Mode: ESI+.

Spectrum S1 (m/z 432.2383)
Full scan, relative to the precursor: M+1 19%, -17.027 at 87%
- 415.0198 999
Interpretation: Ion formula probably C24H34NO6+. A better scan would help confirm this. Some main peaks are unassigned, so the spectrum may be mixed. tR 40.4 min. CE 35.

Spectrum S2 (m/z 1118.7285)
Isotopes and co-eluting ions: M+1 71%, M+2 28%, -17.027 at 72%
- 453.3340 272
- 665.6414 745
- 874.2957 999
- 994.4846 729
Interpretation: Ion formula probably C60H96N9O11+. This ion alone may not settle the call. Some main peaks are unassigned, so the spectrum may be mixed. tR 40.2 min. CE 35.

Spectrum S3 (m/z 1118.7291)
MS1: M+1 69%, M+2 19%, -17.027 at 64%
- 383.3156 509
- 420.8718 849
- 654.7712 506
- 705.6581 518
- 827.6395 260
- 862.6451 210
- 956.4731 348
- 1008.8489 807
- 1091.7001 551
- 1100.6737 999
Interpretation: Ion formula probably C60H96N9O11+. This ion alone may not settle the call. Some main peaks are unassigned, so the spectrum may be mixed. tR 40.3 min. CE 35.

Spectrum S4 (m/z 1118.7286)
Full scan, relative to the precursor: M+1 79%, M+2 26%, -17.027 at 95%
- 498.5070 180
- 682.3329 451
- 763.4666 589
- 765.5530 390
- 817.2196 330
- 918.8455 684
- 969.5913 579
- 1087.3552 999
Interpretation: Ion formula probably C60H96N9O11+. This ion alone may not settle the call. tR 40.3 min. CE 35.

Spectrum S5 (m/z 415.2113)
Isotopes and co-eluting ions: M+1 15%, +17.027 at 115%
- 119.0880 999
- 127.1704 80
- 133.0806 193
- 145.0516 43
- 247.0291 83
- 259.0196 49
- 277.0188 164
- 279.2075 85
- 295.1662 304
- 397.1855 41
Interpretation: Ion formula probably C24H31O6+. This ion alone may not settle the call. Some main peaks are unassigned, so the spectrum may be mixed. tR 40.4 min. CE 35.

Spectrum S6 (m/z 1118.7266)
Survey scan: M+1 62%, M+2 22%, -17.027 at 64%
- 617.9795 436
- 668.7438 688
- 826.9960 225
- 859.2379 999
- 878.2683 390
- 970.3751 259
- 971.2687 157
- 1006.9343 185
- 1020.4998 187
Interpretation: Ion formula probably C60H96N9O11+. This ion alone may not settle the call. Some main peaks are unassigned, so the spectrum may be mixed. tR 40.3 min. CE 35.

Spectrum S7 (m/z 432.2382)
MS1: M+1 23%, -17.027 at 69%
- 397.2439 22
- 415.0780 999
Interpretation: Ion formula probably C24H34NO6+. A better scan would help confirm this. Some main peaks are unassigned, so the spectrum may be mixed. tR 40.4 min. CE 35.

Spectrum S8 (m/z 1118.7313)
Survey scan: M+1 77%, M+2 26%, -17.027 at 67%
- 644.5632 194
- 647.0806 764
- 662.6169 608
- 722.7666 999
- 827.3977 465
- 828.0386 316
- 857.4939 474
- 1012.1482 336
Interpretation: Ion formula probably C60H96N9O11+. This ion alone may not settle the call. Some main peaks are unassigned, so the spectrum may be mixed. tR 40.4 min. CE 35.

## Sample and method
Species named by the depositors: Brassica oleracea var. capitata
Acquired on: LTQ-FT (Thermo Fisher Scientific)
This injection: organism: Brassica oleracea var. capitata; tissue: leaf; cultivar: Hatukoi
Data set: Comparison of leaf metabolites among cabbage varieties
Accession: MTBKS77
